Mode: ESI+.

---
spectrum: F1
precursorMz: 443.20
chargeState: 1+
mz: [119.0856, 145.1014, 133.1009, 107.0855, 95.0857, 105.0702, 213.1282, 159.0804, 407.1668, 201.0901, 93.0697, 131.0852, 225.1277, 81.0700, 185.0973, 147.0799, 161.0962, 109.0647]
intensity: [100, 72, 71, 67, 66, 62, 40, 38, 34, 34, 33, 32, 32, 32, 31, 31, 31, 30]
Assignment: Fragments with one fitting formula: 145.1014 C11H13+, 133.1009 C10H13+, 131.0852 C10H11+, 119.0856 C9H11+, 107.0855 C8H11+, 105.0702 C8H9+, 95.0857 C7H11+, 93.0697 C7H9+, 81.0700 C6H9+. No formula scored well. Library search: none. RT = 9.5 min

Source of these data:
Source given for the study: environmental samples
MS platform: Q Exactive
Sample metadata: material: seawater dissolved organic matter; method: C18 reverse phase, positive ESI, Q Exactive; latitude and longitude as deposited: 34.85 N, 121.40 W; extract: PPL solid-phase extraction, methanol elution
Study: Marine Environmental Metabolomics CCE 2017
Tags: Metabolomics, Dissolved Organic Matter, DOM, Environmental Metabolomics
